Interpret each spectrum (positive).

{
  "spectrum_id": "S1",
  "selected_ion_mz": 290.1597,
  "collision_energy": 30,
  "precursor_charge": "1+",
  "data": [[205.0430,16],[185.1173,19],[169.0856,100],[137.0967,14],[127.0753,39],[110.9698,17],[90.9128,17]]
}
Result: C13H24NO6+; most likely C13H20O6 as [M+NH4]+. No structure assigned. (p = 0.88). Eluted at 3.3 min.
Assigned peaks: 127.0753: C7H11O2+; 137.0967: C9H13O+; 169.0856: C9H13O3+; 185.1173: C10H17O3+

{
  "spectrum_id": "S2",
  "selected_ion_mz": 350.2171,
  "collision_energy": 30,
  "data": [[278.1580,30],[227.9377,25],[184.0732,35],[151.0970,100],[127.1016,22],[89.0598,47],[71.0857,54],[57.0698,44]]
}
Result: By mass alone: 89.0598 C4H9O2+, 71.0857 C5H11+, 57.0698 C4H9+. The spectrum may be mixed. Eluted at 3.3 min.

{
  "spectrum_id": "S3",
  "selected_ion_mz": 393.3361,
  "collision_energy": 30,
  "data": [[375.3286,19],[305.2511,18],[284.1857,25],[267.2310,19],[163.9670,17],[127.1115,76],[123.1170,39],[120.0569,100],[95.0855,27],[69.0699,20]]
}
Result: Ion formula probably C25H45O3+. This scan alone may not settle the call. (p = 0.79) The spectrum may be mixed. Eluted at 3.4 min.
Assigned peaks: 69.0699: C5H9+; 95.0855: C7H11+; 120.0569: C8H8O+•; 123.1170: C9H15+; 127.1115: C8H15O+; 267.2310: C17H31O2+

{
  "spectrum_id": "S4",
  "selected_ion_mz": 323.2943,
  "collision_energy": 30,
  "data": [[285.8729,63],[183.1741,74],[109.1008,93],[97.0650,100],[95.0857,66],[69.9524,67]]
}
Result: Ion formula probably C21H39O2+. (p = 0.81) The spectrum may be mixed. Eluted at 3.4 min.
Assigned peaks: 95.0857: C7H11+; 97.0650: C6H9O+; 109.1008: C8H13+; 183.1741: C12H23O+

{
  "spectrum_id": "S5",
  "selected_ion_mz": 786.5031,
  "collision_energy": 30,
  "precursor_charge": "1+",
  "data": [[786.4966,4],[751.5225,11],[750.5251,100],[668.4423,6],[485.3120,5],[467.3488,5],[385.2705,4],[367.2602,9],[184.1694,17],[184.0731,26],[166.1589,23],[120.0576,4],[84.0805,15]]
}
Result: Precursor loses HCl to 750.5251. By mass alone: 166.1589 C11H20N+, 84.0805 C5H10N+. Eluted at 3.4 min.

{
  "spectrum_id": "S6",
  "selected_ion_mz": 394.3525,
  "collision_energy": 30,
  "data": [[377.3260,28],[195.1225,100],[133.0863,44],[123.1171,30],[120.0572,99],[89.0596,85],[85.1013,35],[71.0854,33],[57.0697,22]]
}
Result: C21H48NO5+; most likely C21H44O5 as [M+NH4]+. No structure assigned. Class: Organooxygen compounds. This scan alone may not settle the call. (p = 0.91) The spectrum may be mixed. Eluted at 3.4 min.
Assigned peaks: 57.0697: C4H9+; 71.0854: C5H11+; 85.1013: C6H13+; 123.1171: C9H15+; 195.1225: C8H19O5+; 377.3260: C21H45O5+ (loss of NH3)
Possible structures for C21H44O5 [M+NH4]+ (probability): 2-[2-[2-(2-tridecoxyethoxy)ethoxy]ethoxy]ethanol, CCCCCCCCCCCCCOCCOCCOCCOCCO (0.12); 2-[2-[2-(2-tridecan-7-yloxyethoxy)ethoxy]ethoxy]ethanol, CCCCCCC(CCCCCC)OCCOCCOCCOCCO (0.06); CCCCCCCCCCCC(C)OCCOCCOCCOCCO (in silico) (0.04); something else (0.78)

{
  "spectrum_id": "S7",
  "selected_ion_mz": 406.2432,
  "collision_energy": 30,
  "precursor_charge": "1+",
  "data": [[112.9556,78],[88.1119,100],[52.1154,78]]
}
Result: Ion formula probably C19H36NO8+. This scan alone may not settle the call. Some main peaks are unassigned, so the spectrum may be mixed. Eluted at 3.4 min.

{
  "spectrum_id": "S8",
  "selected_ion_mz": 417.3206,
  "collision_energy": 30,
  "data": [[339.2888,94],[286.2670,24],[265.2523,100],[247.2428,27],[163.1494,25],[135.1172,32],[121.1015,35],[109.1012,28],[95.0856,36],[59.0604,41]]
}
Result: C23H45O6+; most likely C23H44O6 as [M+H]+. No structure assigned. (p = 0.75). Eluted at 3.4 min.
Assigned peaks: 95.0856: C7H11+; 109.1012: C8H13+; 121.1015: C9H13+; 135.1172: C10H15+; 265.2523: C18H33O+; 339.2888: C21H39O3+ (loss of C2H6O3)
Possible structures for C23H44O6 [M+H]+ (probability): CC(=O)OC(CCCCCCCCCCCCC(C)C)CC(=O)OC(CO)CO (0.06); 2,3-dihydroxypropyl 12-acetyloxyoctadecanoate, CCCCCCC(CCCCCCCCCCC(=O)OCC(O)CO)OC(C)=O (0.03); 2-O-[(3r)-3-(acetyloxy)octadecanoyl]-glycerol, CCCCCCCCCCCCCCCC(CC(=O)OC(CO)CO)OC(C)=O (0.03); something else (0.88)

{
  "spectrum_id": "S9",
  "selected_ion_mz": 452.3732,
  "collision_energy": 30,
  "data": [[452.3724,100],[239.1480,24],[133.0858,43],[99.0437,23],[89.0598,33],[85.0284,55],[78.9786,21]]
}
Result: Ion formula probably C27H50NO4+. The call may need more than this one scan. (p = 0.84) The spectrum may be mixed. Eluted at 3.4 min.
Assigned peaks: 85.0284: C4H5O2+; 99.0437: C5H7O2+; 452.3724: precursor

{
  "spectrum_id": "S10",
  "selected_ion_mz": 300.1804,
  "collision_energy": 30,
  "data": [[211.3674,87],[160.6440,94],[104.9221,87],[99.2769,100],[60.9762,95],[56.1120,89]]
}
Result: Ion formula probably C15H26NO5+. This scan alone may not settle the call. Some main peaks are unassigned, so the spectrum may be mixed. Eluted at 3.4 min.

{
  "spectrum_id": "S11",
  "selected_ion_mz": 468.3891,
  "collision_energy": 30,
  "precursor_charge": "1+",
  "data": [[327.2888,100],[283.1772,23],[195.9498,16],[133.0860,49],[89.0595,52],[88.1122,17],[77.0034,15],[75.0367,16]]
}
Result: Composition C24H54NO7+; not identified further. The spectrum may be mixed. Eluted at 3.4 min.

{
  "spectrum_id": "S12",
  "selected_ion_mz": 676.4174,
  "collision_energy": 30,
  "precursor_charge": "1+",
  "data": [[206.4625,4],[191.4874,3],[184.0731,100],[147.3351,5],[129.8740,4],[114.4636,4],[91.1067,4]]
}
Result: Tentatively the lipid PC 26:3;O2 (C34H62NO10P, [M+H]+). (p = 0.62). Eluted at 3.4 min.
Assigned peaks: 184.0731: C5H15NO4P+

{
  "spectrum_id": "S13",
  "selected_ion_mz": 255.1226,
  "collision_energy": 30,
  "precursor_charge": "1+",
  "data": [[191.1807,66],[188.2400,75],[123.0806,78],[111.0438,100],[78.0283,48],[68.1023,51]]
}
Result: Ion formula probably C13H19O5+. This scan alone may not settle the call. Some main peaks are unassigned, so the spectrum may be mixed. The spectrum may be mixed. Eluted at 3.4 min.

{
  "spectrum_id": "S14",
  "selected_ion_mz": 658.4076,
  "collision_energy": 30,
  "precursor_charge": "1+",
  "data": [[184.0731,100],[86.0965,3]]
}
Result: Tentatively the lipid PS O-28:4 (C34H60NO9P, [M+H]+). (p = 0.57). Eluted at 3.4 min.
Assigned peaks: 184.0731: C5H15NO4P+

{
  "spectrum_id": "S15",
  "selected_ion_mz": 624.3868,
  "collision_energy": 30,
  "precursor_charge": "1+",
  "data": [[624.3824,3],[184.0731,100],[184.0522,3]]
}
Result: Tentatively the lipid PS 24:0 (C30H58NO10P, [M+H]+). (p = 0.65). Eluted at 3.4 min.
Assigned peaks: 184.0731: C5H15NO4P+; 624.3824: precursor

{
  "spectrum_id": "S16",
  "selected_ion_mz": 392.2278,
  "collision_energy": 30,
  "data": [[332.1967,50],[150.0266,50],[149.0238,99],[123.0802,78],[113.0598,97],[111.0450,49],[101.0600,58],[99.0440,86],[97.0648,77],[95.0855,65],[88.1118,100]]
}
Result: Ion formula probably C18H34NO8+. (p = 0.74). Eluted at 3.4 min.
Assigned peaks: 88.1118: C5H14N+; 95.0855: C7H11+; 97.0648: C6H9O+; 99.0440: C5H7O2+; 101.0600: C5H9O2+; 113.0598: C6H9O2+; 123.0802: C8H11O+; 149.0238: C8H5O3+

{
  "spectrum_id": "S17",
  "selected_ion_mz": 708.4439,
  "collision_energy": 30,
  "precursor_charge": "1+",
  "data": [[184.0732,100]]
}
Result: Formula candidates: C35H67NO11P+ (score 0.73, explains 83%). The first would be C35H66NO11P as [M+H]+. Eluted at 3.4 min.

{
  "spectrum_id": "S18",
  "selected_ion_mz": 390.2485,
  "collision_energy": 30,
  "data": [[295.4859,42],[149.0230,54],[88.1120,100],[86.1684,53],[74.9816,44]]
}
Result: Ion formula probably C19H36NO7+. This scan alone may not settle the call. (p = 0.90). Eluted at 3.4 min.
Assigned peaks: 88.1120: C5H14N+; 149.0230: C8H5O3+

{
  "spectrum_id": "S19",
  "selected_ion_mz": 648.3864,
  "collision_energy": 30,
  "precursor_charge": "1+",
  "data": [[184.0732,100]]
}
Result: Tentatively the lipid PC 24:3;O2 (C32H58NO10P, [M+H]+). (p = 0.57). Eluted at 3.4 min.
Assigned peaks: 184.0732: C5H15NO4P+

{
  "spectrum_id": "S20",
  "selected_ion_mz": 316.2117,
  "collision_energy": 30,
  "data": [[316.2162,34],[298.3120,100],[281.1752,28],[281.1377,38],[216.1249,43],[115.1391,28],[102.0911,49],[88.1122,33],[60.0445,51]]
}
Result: Composition C16H30NO5+; not identified further. This scan alone may not settle the call. The spectrum may be mixed. Eluted at 3.4 min.

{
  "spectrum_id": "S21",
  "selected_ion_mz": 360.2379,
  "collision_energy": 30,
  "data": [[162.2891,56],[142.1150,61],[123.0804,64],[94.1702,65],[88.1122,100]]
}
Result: Ion formula probably C18H34NO6+. This scan alone may not settle the call. Some main peaks are unassigned, so the spectrum may be mixed. The spectrum may be mixed. Eluted at 3.4 min.

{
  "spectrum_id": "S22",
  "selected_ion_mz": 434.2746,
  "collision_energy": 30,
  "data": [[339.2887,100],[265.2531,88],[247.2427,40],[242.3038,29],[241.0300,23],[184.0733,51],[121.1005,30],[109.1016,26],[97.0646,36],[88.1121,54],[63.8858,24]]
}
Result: By mass alone: 121.1005 C9H13+, 97.0646 C6H9O+, 88.1121 C5H14N+. The spectrum may be mixed. Eluted at 3.4 min.

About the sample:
Source: Caenorhabditis elegans
Instrument: Thermo Orbitrap ID-X Tribrid
Study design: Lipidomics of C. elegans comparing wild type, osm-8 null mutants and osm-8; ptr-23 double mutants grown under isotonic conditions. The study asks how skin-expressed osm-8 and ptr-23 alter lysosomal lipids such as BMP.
Run details: method: positive mode lipidomics, C18; medium: NGM plates with OP50, 51 mM NaCl; material: whole worms (day 1 adults); genotype: wild type; time: day 1 adult
Study: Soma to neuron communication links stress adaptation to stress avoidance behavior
